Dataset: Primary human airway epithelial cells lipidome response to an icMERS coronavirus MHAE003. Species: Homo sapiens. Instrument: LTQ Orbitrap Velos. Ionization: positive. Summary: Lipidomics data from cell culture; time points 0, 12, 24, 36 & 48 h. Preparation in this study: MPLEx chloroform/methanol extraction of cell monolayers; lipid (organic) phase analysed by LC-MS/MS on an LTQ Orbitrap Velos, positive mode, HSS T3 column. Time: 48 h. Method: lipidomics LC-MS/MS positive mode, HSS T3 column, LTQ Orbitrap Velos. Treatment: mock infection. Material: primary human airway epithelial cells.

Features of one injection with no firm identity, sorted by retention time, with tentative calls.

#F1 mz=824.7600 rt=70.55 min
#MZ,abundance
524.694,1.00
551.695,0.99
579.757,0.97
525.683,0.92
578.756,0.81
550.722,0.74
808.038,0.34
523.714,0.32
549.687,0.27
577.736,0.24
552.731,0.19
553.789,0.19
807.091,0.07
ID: Best ion formula, uncertain: C51H100NO6+. What was isolated is the M+2 isotope of that ion.

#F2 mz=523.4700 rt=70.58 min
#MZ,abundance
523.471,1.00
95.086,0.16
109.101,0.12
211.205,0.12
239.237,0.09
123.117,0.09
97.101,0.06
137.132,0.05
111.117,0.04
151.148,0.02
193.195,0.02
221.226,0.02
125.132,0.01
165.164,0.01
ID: Best ion formula, uncertain: C33H63O4+.

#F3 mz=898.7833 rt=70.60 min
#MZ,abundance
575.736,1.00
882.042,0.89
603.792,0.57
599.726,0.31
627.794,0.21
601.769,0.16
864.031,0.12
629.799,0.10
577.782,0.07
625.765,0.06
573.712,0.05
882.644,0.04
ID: Best ion formula, uncertain: C57H104NO6+. Some main peaks are unassigned, so the spectrum may be mixed.

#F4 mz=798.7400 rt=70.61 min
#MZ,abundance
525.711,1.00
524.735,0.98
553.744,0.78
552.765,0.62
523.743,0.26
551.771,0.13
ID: Best ion formula, uncertain: C49H98NO6+. What was isolated is the M+2 isotope of that ion.

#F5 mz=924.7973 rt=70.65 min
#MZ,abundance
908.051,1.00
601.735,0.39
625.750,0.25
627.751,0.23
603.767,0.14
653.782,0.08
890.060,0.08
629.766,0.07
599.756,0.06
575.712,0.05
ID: Best ion formula, uncertain: C59H106NO6+.

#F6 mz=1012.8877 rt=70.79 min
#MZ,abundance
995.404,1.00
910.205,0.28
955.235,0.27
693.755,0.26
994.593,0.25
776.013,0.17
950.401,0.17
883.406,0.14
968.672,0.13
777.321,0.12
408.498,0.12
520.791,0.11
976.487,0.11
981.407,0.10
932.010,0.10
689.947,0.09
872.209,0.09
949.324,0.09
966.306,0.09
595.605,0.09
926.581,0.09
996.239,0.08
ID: Best ion formula, uncertain: C64H118NO7+. Some main peaks are unassigned, so the spectrum may be mixed.

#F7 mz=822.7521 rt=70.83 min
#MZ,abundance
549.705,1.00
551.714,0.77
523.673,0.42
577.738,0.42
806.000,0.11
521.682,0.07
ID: Best ion formula, uncertain: C51H100NO6+. This scan alone may not settle the call.

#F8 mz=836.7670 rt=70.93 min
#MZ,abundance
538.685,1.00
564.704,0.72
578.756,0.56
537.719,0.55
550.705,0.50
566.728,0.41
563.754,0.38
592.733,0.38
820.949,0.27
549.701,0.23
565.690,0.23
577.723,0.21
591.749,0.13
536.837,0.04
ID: Composition C52H102NO6+; not identified further. This scan alone may not settle the call.

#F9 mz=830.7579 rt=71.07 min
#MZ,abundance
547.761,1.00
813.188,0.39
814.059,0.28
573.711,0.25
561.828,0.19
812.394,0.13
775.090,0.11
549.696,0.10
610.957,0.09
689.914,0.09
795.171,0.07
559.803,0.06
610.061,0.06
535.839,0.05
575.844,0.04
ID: Best ion formula, uncertain: C53H100NO5+. This scan alone may not settle the call.

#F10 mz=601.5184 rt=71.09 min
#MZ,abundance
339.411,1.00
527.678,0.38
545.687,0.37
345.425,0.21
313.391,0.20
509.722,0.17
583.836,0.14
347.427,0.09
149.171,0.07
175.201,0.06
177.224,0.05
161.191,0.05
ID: Best ion formula, uncertain: C39H69O4+. This scan alone may not settle the call.

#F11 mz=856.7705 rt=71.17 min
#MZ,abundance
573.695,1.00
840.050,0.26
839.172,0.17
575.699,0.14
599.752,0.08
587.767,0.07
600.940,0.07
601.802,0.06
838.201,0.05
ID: Best ion formula, uncertain: C55H102NO5+. This scan alone may not settle the call.

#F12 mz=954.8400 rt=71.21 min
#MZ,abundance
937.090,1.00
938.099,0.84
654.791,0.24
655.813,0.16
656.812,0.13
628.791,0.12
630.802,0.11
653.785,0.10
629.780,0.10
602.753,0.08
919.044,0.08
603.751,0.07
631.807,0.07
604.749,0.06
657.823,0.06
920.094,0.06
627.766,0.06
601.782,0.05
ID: Best ion formula, uncertain: C61H110NO6+. What was isolated is the M+2 isotope of that ion.

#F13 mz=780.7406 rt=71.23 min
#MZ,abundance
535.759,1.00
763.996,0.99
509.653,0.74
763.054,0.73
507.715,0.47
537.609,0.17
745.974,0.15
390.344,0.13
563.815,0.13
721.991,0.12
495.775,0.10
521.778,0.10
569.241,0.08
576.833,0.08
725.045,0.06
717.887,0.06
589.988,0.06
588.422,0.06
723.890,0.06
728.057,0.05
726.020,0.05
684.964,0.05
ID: Best ion formula, uncertain: C49H98NO5+. This scan alone may not settle the call. Some main peaks are unassigned, so the spectrum may be mixed.

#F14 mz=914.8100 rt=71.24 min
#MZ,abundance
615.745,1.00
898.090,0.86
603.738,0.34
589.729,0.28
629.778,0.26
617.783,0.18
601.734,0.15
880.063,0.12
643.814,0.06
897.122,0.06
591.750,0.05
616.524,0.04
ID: Best ion formula, uncertain: C58H108NO6+. This scan alone may not settle the call.

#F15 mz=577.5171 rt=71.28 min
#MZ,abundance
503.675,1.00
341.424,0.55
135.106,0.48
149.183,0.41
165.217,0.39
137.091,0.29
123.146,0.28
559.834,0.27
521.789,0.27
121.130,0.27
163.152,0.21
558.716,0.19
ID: Composition C37H69O4+; not identified further. This scan alone may not settle the call.

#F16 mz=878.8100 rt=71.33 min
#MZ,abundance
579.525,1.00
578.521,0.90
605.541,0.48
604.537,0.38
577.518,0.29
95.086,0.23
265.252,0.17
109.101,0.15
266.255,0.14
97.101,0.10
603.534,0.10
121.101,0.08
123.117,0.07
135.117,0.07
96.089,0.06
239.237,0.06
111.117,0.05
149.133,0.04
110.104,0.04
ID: Low-mass fragments fit 135.117 C10H15+, 123.117 C9H15+, 121.101 C9H13+, 111.117 C8H15+, 109.101 C8H13+, 97.101 C7H13+, 95.086 C7H11+. No confident formula. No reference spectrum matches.

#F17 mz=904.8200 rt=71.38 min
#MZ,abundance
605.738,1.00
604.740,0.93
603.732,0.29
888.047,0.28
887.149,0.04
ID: Best ion formula, uncertain: C57H108NO6+. What was isolated is the M+2 isotope of that ion.

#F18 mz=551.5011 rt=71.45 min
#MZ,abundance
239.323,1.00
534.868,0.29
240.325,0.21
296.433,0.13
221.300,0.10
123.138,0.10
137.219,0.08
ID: Composition C35H67O4+; not identified further. This scan alone may not settle the call.

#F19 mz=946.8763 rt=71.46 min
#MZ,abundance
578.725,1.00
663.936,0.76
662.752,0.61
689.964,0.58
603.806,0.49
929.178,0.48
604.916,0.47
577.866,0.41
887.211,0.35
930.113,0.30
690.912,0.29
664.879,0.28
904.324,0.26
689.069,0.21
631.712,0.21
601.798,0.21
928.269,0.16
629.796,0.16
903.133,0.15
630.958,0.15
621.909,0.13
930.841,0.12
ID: Best ion formula, uncertain: C60H116NO6+.

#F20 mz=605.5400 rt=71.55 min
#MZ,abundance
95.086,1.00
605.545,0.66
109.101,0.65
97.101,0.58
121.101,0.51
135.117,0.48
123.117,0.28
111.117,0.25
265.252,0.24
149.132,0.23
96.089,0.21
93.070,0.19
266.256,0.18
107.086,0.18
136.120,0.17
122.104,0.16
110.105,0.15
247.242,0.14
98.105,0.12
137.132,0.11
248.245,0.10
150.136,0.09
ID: Low-mass fragments fit 149.132 C11H17+, 135.117 C10H15+, 123.117 C9H15+, 121.101 C9H13+, 111.117 C8H15+, 109.101 C8H13+, 97.101 C7H13+, 95.086 C7H11+. Ranked ion formulas (unconfirmed): C39H74O2P+ 0.52; C41H69N2O+ 0.47. Top candidate: [M+H]+ of C39H73O2P. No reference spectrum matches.

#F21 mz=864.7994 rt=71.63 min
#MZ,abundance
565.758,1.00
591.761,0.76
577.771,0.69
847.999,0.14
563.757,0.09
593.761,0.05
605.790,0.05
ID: Best ion formula, uncertain: C54H106NO6+.

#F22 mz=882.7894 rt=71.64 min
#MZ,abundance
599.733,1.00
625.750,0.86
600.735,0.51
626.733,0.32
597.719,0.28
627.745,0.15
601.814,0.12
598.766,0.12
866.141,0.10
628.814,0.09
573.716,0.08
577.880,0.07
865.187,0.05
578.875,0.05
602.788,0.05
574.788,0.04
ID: Best ion formula, uncertain: C57H104NO5+. This scan alone may not settle the call.
